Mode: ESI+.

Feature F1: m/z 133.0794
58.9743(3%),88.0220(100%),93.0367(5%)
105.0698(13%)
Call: Tentatively Tetramethylthiourea, CN(C)C(=S)N(C)C (C5H12N2S, [M+H]+). Likely class: Thioureas. Elutes at 8 s.
Candidates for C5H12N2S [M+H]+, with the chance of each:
Tetramethylthiourea, CN(C)C(=S)N(C)C: 62%
N,N'-Diethylthiourea, CCNC(=S)NCC: 4%
not listed: 34%
Fragment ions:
88.0220 = C3H6NS+ loss of C2H7N

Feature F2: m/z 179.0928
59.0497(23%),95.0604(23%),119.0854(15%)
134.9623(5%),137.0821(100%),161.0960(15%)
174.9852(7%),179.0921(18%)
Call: Ion C8H11N4O+, likely [M+H]+ of C8H10N4O; structure open. Elutes at 13 s.
Fragment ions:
179.0921 = C8H11N4O+ precursor
137.0821 = C6H9N4+ loss of C2H2O
95.0604 = C5H7N2+ loss of C3H4N2O
59.0497 = C3H7O+

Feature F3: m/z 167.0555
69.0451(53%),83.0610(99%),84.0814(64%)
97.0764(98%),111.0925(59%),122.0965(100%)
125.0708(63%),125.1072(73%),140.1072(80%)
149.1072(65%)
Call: Fragments with one fitting formula: 83.0610 C4H7N2+, 69.0451 C3H5N2+. Elutes at 14 s.

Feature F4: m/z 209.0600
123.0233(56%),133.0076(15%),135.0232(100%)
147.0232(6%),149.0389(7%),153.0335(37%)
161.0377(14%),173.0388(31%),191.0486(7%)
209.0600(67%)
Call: Candidate ion formulas, none certain: C14H9O2+, score 0.90. Losses from the precursor: 2 H2O to 173.0388. Elutes at 16 s.

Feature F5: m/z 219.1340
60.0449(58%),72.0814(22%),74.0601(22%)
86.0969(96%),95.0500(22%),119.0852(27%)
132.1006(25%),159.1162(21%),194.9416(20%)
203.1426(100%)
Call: Ion C9H19N2O4+, likely [M+H]+ of C9H18N2O4; structure open. Elutes at 16 s.

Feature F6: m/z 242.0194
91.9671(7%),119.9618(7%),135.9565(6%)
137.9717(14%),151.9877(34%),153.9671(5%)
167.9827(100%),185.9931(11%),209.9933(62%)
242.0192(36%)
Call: Likely inorganic or metal-containing ion. Elutes at 17 s.

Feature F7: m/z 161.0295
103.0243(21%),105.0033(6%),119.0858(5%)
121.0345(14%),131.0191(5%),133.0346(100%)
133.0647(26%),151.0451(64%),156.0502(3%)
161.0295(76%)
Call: Losses from the precursor: CO to 133.0346. Elutes at 17 s.

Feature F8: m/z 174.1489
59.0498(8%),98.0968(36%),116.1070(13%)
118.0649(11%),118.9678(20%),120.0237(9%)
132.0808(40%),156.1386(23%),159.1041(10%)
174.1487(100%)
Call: Ion formula C9H20NO2+; adduct and structure open. Elutes at 17 s.

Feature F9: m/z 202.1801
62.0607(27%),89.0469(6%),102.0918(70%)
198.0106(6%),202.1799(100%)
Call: Tentatively 4-Hydroxy-1-(2-hydroxyethyl)-2,2,6,6-tetramethylpiperidine, CC1(C)CC(O)CC(C)(C)N1CCO (C11H23NO2, [M+H]+). Elutes at 18 s.
Candidates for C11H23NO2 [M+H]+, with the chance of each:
4-Hydroxy-1-(2-hydroxyethyl)-2,2,6,6-tetramethylpiperidine, CC1(C)CC(O)CC(C)(C)N1CCO: 65%
1-(methoxymethyl)-2,2,6,6-tetramethylpiperidin-4-ol, COCN1C(C)(C)CC(O)CC1(C)C: 3%
not listed: 32%
Fragment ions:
202.1799 = C11H24NO2+ precursor
102.0918 = C5H12NO+
62.0607 = C2H8NO+

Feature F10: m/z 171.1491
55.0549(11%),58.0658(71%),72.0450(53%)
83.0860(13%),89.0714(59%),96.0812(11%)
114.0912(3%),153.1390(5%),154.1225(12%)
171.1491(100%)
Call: Ion C9H19N2O+, likely [M+H]+ of C9H18N2O; structure open. Elutes at 19 s.
Candidates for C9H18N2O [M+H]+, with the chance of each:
CC1(C)CC(=NO)CC(C)(C)N1: 10%
not listed: 90%
Fragment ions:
171.1491 = C9H19N2O+ precursor
154.1225 = C9H16NO+ loss of NH3
153.1390 = C9H17N2+ loss of H2O
114.0912 = C6H12NO+ loss of C3H7N
96.0812 = C6H10N+ loss of C3H9NO
89.0714 = C3H9N2O+ loss of C6H10
83.0860 = C6H11+ loss of C3H8N2O
72.0450 = C3H6NO+ loss of C6H13N
58.0658 = C3H8N+
55.0549 = C4H7+

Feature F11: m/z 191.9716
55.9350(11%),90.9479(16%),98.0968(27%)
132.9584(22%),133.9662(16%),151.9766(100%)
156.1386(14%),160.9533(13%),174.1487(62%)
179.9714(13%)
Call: Likely inorganic or metal-containing ion. Elutes at 23 s.

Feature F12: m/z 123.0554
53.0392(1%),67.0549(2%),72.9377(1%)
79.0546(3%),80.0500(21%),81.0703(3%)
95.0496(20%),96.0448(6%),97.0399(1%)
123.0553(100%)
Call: Likely Nicotinamide, NC(=O)c1cccnc1 (C6H6N2O, [M+H]+). Elutes at 23 s.
Candidates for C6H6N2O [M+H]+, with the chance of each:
Nicotinamide, NC(=O)c1cccnc1: 82%
not listed: 18%
Fragment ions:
123.0553 = C6H7N2O+ precursor
97.0399 = C4H5N2O+ loss of C2H2
96.0448 = C5H6NO+ loss of HCN
80.0500 = C5H6N+ loss of HNCO
67.0549 = C5H7+ loss of CN2O
53.0392 = C4H5+ loss of C2H2N2O

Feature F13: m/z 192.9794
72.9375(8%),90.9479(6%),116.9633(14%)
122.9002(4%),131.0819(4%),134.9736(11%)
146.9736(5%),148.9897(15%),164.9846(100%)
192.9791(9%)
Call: Likely inorganic or metal-containing ion. Elutes at 27 s.

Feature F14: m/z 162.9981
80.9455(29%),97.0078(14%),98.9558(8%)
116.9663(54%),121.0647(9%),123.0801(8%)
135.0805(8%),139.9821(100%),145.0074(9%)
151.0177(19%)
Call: Likely inorganic or metal-containing ion. This scan alone may not settle the call. Elutes at 30 s.

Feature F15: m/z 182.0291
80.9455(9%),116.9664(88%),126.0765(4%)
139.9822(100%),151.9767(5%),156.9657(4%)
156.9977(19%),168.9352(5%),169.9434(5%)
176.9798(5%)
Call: Likely inorganic or metal-containing ion. Elutes at 91 s.

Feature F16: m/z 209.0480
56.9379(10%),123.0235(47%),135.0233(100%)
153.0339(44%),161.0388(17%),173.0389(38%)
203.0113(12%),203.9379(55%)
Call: Probably not a sample metabolite as such: calcium adduct ion, CaC9H13O3+. Elutes at 99 s.

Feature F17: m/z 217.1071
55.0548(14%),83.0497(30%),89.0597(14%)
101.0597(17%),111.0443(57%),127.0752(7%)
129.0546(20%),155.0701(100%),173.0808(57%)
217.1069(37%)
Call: Tentatively Lactone G (AA-DEG), O=C1CCCCC(=O)OCCOCCO1 (C10H16O5, [M+H]+). Elutes at 116 s.
Candidates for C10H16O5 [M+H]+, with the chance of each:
Lactone G (AA-DEG), O=C1CCCCC(=O)OCCOCCO1: 61%
not listed: 39%
Fragment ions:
217.1069 = C10H17O5+ precursor
173.0808 = C8H13O4+ loss of C2H4O
155.0701 = C8H11O3+ loss of C2H6O2
129.0546 = C6H9O3+ loss of C4H8O2
127.0752 = C7H11O2+ loss of C3H6O3
111.0443 = C6H7O2+
101.0597 = C5H9O2+
89.0597 = C4H9O2+
83.0497 = C5H7O+
55.0548 = C4H7+

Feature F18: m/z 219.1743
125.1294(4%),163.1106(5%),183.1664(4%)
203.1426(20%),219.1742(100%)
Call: Ion C15H23O+, likely [M+H]+ of C15H22O; structure open. Elutes at 145 s.
Fragment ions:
219.1742 = C15H23O+ precursor
203.1426 = C14H19O+ loss of CH4

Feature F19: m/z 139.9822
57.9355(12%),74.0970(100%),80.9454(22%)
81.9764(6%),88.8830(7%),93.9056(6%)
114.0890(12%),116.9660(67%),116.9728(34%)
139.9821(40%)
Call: Likely inorganic or metal-containing ion. Elutes at 203 s.

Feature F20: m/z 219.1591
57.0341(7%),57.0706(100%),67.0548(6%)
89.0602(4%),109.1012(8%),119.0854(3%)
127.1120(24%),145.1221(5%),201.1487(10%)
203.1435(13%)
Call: Ion C11H23O4+, likely [M+H]+ of C11H22O4; structure open. Elutes at 222 s.
Fragment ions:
201.1487 = C11H21O3+ loss of H2O
145.1221 = C8H17O2+ loss of C3H6O2
127.1120 = C8H15O+ loss of C3H8O3
109.1012 = C8H13+
89.0602 = C4H9O2+
67.0548 = C5H7+
57.0706 = C4H9+
57.0341 = C3H5O+

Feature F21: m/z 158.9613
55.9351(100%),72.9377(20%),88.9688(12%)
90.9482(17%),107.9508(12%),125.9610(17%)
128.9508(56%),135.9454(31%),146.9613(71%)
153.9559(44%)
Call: Likely inorganic or metal-containing ion. Elutes at 276 s.

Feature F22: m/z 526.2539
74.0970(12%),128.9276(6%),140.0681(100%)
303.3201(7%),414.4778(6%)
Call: Candidate ion formulas, none certain: C24H42NNaO8P+, score 0.17. Fragments with one fitting formula: 74.0970 C4H12N+. Elutes at 287 s.

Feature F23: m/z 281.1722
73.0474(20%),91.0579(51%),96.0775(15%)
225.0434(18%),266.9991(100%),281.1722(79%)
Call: Likely siloxane background ion. Elutes at 335 s.

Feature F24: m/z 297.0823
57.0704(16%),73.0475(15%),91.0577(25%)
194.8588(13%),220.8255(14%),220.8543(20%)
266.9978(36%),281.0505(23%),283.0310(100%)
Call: Probably not a sample metabolite as such: iron adduct ion, FeC10H25O4S+. Elutes at 339 s.

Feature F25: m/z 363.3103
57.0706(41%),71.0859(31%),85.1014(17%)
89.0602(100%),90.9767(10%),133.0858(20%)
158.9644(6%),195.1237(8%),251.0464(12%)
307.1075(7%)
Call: Likely 3,6,9,12-Tetraoxatetracosan-1-ol, CCCCCCCCCCCCOCCOCCOCCOCCO or a close isomer (C20H42O5, [M+H]+). Likely class: Organooxygen compounds. Elutes at 344 s.
Candidates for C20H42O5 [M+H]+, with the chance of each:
3,6,9,12-Tetraoxatetracosan-1-ol, CCCCCCCCCCCCOCCOCCOCCOCCO: 88%
not listed: 12%
Fragment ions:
195.1237 = C8H19O5+
85.1014 = C6H13+
71.0859 = C5H11+
57.0706 = C4H9+

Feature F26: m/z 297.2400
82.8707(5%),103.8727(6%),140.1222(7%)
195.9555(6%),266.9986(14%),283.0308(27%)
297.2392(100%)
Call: Likely siloxane background ion. This scan alone may not settle the call. Elutes at 345 s.

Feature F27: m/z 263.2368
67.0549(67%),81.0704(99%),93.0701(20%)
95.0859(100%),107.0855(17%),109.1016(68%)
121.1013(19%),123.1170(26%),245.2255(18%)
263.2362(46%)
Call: Ion formula C18H31O+; adduct and structure open. Likely class: Fatty Acyls. Elutes at 349 s.
Fragment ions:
263.2362 = C18H31O+ precursor
123.1170 = C9H15+
121.1013 = C9H13+
109.1016 = C8H13+
107.0855 = C8H11+
95.0859 = C7H11+
93.0701 = C7H9+
81.0704 = C6H9+
67.0549 = C5H7+

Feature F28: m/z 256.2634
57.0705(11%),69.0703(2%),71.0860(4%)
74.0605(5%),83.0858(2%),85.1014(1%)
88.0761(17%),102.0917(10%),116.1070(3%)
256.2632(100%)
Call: Likely Palmitamide, CCCCCCCCCCCCCCCC(N)=O or a close isomer (C16H33NO, [M+H]+). Elutes at 353 s.
Candidates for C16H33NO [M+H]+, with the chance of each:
Palmitamide, CCCCCCCCCCCCCCCC(N)=O: 88%
not listed: 12%
Fragment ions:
256.2632 = C16H34NO+ precursor
116.1070 = C6H14NO+
102.0917 = C5H12NO+
88.0761 = C4H10NO+
85.1014 = C6H13+
83.0858 = C6H11+
74.0605 = C3H8NO+
71.0860 = C5H11+
69.0703 = C5H9+
57.0705 = C4H9+

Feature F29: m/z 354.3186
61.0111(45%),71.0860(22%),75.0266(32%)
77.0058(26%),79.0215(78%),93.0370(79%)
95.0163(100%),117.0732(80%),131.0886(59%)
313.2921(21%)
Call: Fragments with one fitting formula: 71.0860 C5H11+. Elutes at 362 s.

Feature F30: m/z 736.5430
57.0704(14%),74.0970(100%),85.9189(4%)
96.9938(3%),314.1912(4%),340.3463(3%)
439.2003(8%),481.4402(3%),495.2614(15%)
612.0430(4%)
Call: Fragments with one fitting formula: 74.0970 C4H12N+, 57.0704 C4H9+. Elutes at 367 s.

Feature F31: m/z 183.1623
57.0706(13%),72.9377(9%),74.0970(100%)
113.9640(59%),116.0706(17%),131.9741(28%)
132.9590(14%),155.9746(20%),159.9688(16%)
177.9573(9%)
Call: Fragments with one fitting formula: 74.0970 C4H12N+. Elutes at 371 s.

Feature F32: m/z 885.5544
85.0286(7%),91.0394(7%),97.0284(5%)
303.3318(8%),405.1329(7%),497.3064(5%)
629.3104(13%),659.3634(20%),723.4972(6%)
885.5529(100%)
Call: Fragments with one fitting formula: 97.0284 C5H5O2+, 91.0394 C3H7O3+, 85.0286 C4H5O2+. Elutes at 385 s.

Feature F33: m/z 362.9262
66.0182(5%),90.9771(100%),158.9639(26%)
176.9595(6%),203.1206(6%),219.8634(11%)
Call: Likely inorganic or metal-containing ion. Elutes at 476 s.

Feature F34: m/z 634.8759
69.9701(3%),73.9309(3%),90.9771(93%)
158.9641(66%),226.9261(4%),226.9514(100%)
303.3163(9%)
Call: Likely inorganic or metal-containing ion. Elutes at 479 s.

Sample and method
Source: Synechococcus elongatus
Acquired on: Q Exactive HF
Preparation in this study: Cell extract incubated 2 h with E. coli CutA, precipitated/extracted with ethyl acetate, dried, resuspended in 50% MeOH; LC-MS on Q Exactive HF.
Sample: genotype: cutA knockout; extract: ethyl acetate, resuspended in 50% methanol; treatment: incubated with E. coli CutA; material: cell extract
Title: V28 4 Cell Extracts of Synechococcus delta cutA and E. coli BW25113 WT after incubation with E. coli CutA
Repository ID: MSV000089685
